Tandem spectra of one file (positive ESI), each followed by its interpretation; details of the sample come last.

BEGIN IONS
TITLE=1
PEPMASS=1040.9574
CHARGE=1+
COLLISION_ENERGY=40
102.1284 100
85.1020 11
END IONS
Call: Best ion formula, uncertain: C67H126NO6+. Estimated probability 0.60. Retention time: 685 s.

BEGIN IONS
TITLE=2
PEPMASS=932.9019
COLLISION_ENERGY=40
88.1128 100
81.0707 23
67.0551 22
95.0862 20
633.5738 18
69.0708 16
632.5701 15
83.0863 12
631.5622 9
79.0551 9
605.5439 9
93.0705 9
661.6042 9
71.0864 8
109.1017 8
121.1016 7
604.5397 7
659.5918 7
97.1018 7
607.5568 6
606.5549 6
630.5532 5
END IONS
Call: Fragments with one fitting formula: 95.0862 C7H11+, 88.1128 C5H14N+, 81.0707 C6H9+, 69.0708 C5H9+, 67.0551 C5H7+. No formula scored well. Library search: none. The spectrum may be mixed. Retention time: 687 s.

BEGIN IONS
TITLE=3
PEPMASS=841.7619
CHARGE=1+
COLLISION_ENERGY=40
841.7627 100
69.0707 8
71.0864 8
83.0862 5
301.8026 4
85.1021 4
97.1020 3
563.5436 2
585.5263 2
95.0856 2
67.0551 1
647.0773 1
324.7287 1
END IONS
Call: Best ion formula, uncertain: C53H102NaO5+. Likely class: Glycerolipids. Estimated probability 0.79. Retention time: 687 s.

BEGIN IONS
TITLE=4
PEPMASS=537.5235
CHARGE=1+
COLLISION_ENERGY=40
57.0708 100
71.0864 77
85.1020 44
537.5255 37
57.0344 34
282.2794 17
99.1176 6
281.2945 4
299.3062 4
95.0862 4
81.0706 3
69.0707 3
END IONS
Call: Best ion formula, uncertain: C35H69O3+. Estimated probability 0.60. Retention time: 687 s.

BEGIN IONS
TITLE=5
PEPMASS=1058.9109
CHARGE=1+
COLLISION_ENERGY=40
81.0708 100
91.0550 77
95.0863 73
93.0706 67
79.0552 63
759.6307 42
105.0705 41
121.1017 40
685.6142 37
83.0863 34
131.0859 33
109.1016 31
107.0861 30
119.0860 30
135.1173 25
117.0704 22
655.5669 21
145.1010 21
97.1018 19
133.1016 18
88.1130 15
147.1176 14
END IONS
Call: Best ion formula, uncertain: C69H120NO6+. Retention time: 681 s.

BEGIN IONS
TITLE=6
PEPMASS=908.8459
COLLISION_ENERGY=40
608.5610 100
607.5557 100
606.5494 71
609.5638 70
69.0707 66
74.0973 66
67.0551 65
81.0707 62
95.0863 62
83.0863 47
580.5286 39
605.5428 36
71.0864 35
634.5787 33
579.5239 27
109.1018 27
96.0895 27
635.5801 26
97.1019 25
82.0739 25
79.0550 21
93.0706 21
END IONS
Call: Fragments with one fitting formula: 95.0863 C7H11+, 81.0707 C6H9+, 74.0973 C4H12N+, 69.0707 C5H9+, 67.0551 C5H7+. No formula scored well. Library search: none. Retention time: 680 s.

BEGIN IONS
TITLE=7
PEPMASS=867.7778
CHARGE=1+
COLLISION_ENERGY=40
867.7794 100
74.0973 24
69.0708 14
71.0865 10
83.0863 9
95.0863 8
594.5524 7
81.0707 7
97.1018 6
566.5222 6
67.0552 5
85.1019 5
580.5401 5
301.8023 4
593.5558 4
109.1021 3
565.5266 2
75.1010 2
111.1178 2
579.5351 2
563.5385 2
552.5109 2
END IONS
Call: Best ion formula, uncertain: C55H104NaO5+. Estimated probability 0.82. Retention time: 687 s.

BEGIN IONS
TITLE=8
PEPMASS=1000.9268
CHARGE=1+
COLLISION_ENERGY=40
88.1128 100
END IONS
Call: Best ion formula, uncertain: C64H122NO6+. Estimated probability 0.67. Retention time: 682 s.

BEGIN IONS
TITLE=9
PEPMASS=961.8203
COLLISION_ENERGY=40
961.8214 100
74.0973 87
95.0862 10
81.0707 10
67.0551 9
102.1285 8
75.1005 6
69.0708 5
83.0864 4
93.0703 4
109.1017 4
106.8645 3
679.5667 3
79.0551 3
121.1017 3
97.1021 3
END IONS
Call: Best ion formula, uncertain: C61H110NaO6+. Retention time: 684 s.

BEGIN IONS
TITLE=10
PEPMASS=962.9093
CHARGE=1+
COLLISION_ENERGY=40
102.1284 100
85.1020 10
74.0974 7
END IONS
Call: Best ion formula, uncertain: C61H120NO6+. A better scan would help confirm this. Estimated probability 0.83. Retention time: 681 s.

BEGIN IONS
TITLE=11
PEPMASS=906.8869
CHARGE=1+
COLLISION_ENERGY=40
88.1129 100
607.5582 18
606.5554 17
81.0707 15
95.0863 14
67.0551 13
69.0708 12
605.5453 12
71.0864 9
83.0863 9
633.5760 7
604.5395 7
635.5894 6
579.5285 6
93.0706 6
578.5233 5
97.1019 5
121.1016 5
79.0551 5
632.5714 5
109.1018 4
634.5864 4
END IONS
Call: Fragments with one fitting formula: 95.0863 C7H11+, 88.1129 C5H14N+, 81.0707 C6H9+, 69.0708 C5H9+, 67.0551 C5H7+. No formula scored well. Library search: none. The spectrum may be mixed. Retention time: 686 s.

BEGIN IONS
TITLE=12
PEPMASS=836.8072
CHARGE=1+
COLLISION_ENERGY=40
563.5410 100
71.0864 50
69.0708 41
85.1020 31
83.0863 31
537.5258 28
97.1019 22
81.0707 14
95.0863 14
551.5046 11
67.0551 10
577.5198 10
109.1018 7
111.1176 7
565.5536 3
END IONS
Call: Composition C53H106NO5+; not identified further. Likely class: Glycerolipids. Estimated probability 1.00. Retention time: 687 s.

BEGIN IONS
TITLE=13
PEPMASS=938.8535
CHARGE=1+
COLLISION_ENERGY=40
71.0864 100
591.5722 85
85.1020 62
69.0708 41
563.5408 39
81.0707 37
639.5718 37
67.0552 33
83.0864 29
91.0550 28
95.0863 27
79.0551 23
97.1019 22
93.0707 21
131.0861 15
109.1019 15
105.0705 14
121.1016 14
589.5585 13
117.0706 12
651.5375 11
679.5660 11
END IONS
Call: Best ion formula, uncertain: C61H112NO5+. Retention time: 683 s.

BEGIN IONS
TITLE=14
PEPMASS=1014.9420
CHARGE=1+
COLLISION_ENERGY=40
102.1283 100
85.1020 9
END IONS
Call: Best ion formula, uncertain: C65H124NO6+. Likely class: Glycerolipids. Estimated probability 0.85. Retention time: 680 s.

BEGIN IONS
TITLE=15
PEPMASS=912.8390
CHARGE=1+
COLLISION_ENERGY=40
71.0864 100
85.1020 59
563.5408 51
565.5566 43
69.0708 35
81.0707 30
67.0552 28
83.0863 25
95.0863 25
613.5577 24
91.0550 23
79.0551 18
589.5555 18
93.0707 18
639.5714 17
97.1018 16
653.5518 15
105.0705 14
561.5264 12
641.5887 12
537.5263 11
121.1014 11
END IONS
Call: Best ion formula, uncertain: C59H110NO5+. Estimated probability 0.54. Retention time: 682 s.

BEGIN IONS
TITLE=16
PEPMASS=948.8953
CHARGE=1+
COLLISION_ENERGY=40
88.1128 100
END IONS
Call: Best ion formula, uncertain: C60H118NO6+. Estimated probability 0.89. Retention time: 682 s.

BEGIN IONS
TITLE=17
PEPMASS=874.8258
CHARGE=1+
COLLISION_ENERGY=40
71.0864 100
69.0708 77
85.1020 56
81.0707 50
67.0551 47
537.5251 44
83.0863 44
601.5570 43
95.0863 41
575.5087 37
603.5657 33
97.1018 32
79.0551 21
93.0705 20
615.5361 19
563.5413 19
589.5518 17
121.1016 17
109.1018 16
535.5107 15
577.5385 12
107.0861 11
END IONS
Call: Best ion formula, uncertain: C56H108NO5+. Another ion of the same compound would help confirm this. Estimated probability 0.52. Retention time: 684 s.

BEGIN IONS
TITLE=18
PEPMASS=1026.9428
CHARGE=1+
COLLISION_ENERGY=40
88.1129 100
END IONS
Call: Best ion formula, uncertain: C66H124NO6+. Estimated probability 0.60. Retention time: 685 s.

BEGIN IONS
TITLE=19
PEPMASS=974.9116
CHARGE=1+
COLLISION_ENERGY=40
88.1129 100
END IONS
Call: Best ion formula, uncertain: C62H120NO6+. Estimated probability 0.82. Retention time: 684 s.

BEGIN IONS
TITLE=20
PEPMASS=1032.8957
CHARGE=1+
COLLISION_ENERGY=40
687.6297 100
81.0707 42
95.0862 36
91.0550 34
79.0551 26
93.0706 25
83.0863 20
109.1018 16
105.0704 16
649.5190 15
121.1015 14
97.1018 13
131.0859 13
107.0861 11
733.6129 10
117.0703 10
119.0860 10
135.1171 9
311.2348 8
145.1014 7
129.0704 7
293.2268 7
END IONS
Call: Composition C67H118NO6+; not identified further. Likely class: Glycerolipids. Estimated probability 1.00. Retention time: 687 s.

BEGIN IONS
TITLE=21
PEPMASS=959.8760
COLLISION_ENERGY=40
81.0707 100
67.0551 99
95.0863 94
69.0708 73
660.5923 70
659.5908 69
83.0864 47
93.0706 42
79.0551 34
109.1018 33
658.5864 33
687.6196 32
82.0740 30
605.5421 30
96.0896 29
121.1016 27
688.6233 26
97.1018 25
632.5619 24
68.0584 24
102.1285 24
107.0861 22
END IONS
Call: Best ion formula, uncertain: C60H115N2O6+. Another ion of the same compound would help confirm this. Estimated probability 0.77. Retention time: 682 s.

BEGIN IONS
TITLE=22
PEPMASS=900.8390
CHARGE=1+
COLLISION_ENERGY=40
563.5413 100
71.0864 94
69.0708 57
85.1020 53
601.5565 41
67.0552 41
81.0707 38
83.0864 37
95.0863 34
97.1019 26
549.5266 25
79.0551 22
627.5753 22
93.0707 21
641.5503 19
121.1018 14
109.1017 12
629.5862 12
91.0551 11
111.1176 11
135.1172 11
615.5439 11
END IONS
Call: Best ion formula, uncertain: C58H110NO5+. Another ion of the same compound would help confirm this. Estimated probability 0.64. Retention time: 685 s.

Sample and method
Sample origin: Homo sapiens
Instrument: Thermo Q Exactive HF hybrid Orbitrap
Sample: material: A549 cells; strain: A549; time: 4 days; treatment: mock infection (DMEM only)
Data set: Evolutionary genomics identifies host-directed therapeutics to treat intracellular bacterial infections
